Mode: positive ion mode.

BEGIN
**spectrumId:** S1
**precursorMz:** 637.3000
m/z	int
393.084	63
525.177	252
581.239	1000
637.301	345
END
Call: Precursor loses C4H8 to 581.239. Tentative formulas, best first: C29H49O15+ (100% of fragment height). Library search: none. Eluted at 31.8 min.

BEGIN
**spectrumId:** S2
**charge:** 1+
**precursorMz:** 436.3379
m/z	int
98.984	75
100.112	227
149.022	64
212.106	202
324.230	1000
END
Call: By mass alone: 100.112 C6H14N+. Tentative formulas, best first: C26H46NO4+ (42% of fragment height). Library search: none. Eluted at 32.9 min.

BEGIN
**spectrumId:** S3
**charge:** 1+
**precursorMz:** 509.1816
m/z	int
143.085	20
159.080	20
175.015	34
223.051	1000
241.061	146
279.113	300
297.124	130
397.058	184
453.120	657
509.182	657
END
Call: Likely metal adduct ion. Confidence 0.66. Eluted at 30.6 min.

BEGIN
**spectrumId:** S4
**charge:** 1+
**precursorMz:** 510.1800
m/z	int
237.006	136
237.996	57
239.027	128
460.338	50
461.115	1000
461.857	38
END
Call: Tentative formulas, best first: C21H36NO9S2+ (80% of fragment height). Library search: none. Eluted at 32.3 min.

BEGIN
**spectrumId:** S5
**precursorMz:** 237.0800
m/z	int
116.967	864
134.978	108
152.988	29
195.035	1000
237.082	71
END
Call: Likely calcium adduct ion: CaC8H21O3S+. Confidence 0.93. Eluted at 31.0 min.

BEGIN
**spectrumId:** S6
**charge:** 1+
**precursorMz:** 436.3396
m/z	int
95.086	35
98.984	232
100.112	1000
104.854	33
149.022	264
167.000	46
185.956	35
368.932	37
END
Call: Tentative formulas, best first: C26H46NO4+ (58% of fragment height). The first would be C26H45NO4 as [M+H]+. Assuming C26H46NO4+: main product ions: 149.022 C8H5O3+, 100.112 C6H14N+. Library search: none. Eluted at 30.3 min.

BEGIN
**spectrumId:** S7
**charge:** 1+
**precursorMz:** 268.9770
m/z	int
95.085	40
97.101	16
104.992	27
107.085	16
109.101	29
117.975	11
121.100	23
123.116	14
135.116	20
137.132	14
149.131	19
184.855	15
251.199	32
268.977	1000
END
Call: No confident formula. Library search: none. Eluted at 32.5 min.

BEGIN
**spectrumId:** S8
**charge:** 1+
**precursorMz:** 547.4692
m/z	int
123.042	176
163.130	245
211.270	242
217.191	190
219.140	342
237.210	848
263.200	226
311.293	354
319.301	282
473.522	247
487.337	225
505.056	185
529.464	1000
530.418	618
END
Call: Tentative composition C35H63O4+. Eluted at 33.1 min.

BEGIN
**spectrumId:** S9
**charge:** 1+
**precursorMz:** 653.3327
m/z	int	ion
117.009	517
147.020	115	C5H8O3P+
189.030	194	C7H10O4P+
241.061	184	C11H14O4P+
245.092	430	C11H18O4P+
323.175	207	C18H28O3P+
353.185	639	C19H30O4P+
361.094	147	C15H23O6P2+
383.196	350	C20H32O5P+
391.105	569	C16H25O7P2+
401.206	189
417.157	223	C19H31O6P2+
447.167	1000	C20H33O7P2+
653.332	474	C34H55O8P2+ (precursor)
END
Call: Tentative composition C34H55O8P2+. Confidence 0.57. Eluted at 30.1 min.

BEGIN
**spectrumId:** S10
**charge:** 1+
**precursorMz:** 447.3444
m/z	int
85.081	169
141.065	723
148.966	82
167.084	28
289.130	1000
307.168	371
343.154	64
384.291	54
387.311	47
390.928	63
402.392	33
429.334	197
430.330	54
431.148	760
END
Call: Precursor loses H2O to 429.334. By mass alone: 141.065 C6H9N2O2+. No confident formula. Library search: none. Eluted at 32.9 min.

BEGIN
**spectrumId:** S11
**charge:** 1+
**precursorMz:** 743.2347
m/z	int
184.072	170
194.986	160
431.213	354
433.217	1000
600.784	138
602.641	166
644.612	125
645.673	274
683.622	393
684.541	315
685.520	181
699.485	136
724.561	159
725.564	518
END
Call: Tentative composition C33H43O19+. This scan alone may not settle the call. Some main peaks are unassigned, so the spectrum may be mixed. Eluted at 33.2 min.

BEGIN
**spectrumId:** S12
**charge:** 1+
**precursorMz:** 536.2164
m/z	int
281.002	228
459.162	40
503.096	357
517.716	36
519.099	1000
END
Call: Likely siloxane background ion. This scan alone may not settle the call. Confidence 0.93. Eluted at 32.4 min.

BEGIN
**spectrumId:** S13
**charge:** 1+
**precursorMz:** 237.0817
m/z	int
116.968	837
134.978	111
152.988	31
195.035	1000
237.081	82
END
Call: Likely calcium adduct ion: CaC8H21O3S+. Confidence 0.93. Eluted at 33.2 min.

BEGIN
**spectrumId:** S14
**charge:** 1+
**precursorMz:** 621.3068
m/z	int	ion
215.126	34
241.221	94
243.213	24
271.183	142
279.101	42	C18H15O3+
335.153	161
377.135	21
433.167	146	C23H31O4P2+
453.148	36
509.205	378
565.280	1000	C30H47O6P2+
603.520	41
END
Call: Ion C33H51O7P2+, likely [M+H]+ of C33H50O7P2; structure open. Likely class: Benzene and substituted derivatives. This scan alone may not settle the call. Confidence 0.89. Eluted at 32.6 min.
Ranked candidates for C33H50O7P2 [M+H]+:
  CC(C)(C)c1ccc(OP2OCC3(CO2)COP(=O)(Oc2ccc(C(C)(C)C)cc2C(C)(C)C)OC3)c(C(C)(C)C)c1 (29%)
  CC(C)(C)c1ccc(OP2(=O)OCC3(CO2)COP(=O)(c2ccc(C(C)(C)C)cc2C(C)(C)C)OC3)c(C(C)(C)C)c1 (in silico) (3%)
  other (68%)

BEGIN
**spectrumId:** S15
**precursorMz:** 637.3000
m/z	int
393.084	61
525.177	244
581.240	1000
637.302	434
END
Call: Precursor loses C4H8 to 581.240. Tentative formulas, best first: C29H49O15+ (100% of fragment height). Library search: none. Eluted at 30.7 min.

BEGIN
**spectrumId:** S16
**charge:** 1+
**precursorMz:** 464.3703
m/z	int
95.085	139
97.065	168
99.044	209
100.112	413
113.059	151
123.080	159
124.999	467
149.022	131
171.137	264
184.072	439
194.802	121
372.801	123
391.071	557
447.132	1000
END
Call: By mass alone: 171.137 C10H19O2+, 123.080 C8H11O+, 113.059 C6H9O2+, 100.112 C6H14N+, 99.044 C5H7O2+, 97.065 C6H9O+, 95.085 C7H11+. No confident formula. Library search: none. Eluted at 31.3 min.

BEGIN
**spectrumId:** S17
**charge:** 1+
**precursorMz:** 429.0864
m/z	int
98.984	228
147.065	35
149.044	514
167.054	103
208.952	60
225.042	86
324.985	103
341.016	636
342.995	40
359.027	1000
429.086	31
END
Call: Likely siloxane background ion. Confidence 0.95. Eluted at 33.3 min.

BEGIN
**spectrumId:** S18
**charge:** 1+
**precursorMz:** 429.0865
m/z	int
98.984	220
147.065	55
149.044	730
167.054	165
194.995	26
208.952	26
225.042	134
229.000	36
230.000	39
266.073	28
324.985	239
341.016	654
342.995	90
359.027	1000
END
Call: Likely siloxane background ion. Confidence 0.95. Eluted at 32.3 min.

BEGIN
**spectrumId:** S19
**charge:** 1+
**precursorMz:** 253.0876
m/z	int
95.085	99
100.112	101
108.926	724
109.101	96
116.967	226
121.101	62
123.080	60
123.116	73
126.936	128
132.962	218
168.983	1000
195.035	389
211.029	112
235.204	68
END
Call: By mass alone: 123.116 C9H15+, 123.080 C8H11O+, 121.101 C9H13+, 109.101 C8H13+, 95.085 C7H11+. No confident formula. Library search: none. Eluted at 32.8 min.

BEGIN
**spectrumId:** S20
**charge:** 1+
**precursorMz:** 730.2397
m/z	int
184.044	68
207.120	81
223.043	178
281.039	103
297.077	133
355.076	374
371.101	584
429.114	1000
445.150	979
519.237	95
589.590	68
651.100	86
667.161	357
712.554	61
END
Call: Tentative formulas, best first: C34H40N3O15+ (84% of fragment height). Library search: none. Eluted at 32.0 min.

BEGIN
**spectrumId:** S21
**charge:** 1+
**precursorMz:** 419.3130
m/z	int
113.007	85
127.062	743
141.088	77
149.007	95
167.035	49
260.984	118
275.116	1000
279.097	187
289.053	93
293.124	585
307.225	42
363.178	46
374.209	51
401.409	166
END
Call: Ion formula C26H43O4+; adduct and structure open. This scan alone may not settle the call. Some main peaks are unassigned, so the spectrum may be mixed. Eluted at 31.2 min.

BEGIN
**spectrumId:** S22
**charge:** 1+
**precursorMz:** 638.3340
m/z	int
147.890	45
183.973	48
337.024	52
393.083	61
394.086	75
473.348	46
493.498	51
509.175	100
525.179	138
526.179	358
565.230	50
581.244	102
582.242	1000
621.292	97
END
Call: Tentative composition C33H54NO7P2+. Another ion of the same compound would help confirm this. Some main peaks are unassigned, so the spectrum may be mixed. Eluted at 30.4 min.

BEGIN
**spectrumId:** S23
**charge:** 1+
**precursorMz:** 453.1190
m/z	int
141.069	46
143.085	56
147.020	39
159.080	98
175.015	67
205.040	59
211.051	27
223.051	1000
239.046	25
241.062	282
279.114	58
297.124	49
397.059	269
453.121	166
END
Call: Precursor loses C4H8 to 397.059. By mass alone: 143.085 C11H11+. No confident formula. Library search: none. Eluted at 30.7 min.

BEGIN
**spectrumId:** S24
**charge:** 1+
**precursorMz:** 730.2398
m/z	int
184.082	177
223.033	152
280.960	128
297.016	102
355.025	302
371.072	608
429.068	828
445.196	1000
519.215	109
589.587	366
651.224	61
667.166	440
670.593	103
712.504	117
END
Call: Tentative formulas, best first: C34H40N3O15+ (70% of fragment height). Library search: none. Eluted at 33.1 min.

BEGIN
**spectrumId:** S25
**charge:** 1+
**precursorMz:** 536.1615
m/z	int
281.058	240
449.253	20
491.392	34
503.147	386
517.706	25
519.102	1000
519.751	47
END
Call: Likely siloxane background ion. This scan alone may not settle the call. Confidence 0.93. Eluted at 31.4 min.

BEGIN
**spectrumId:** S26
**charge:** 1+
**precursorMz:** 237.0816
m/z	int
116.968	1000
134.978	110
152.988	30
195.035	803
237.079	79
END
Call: Likely calcium adduct ion: CaC8H21O3S+. Confidence 0.93. Eluted at 32.1 min.

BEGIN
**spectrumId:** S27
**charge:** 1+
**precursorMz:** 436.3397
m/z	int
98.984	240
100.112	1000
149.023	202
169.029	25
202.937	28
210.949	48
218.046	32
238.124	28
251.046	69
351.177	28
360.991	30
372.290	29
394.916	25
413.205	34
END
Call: By mass alone: 100.112 C6H14N+. Tentative formulas, best first: C26H46NO4+ (35% of fragment height). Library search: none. Eluted at 31.5 min.

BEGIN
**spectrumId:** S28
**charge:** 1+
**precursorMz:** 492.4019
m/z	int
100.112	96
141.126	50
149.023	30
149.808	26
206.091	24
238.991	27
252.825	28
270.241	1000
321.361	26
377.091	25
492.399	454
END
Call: Tentative formulas, best first: C30H54NO4+ (64% of fragment height). The first would be C30H53NO4 as [M+H]+. Assuming C30H54NO4+: fragments: 270.241 C16H32NO2+, 141.126 C9H17O+, 100.112 C6H14N+. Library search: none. Eluted at 33.0 min.

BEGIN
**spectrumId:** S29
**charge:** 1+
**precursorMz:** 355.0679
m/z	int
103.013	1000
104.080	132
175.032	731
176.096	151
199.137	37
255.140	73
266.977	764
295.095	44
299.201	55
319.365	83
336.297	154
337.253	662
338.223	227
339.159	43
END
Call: Likely siloxane background ion. This scan alone may not settle the call. Confidence 0.93. Eluted at 32.7 min.

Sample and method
Source: Mus musculus
Acquired on: LTQ Orbitrap Velos
Time: 1 days
Method: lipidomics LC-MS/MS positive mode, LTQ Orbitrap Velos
Material: lung
Title: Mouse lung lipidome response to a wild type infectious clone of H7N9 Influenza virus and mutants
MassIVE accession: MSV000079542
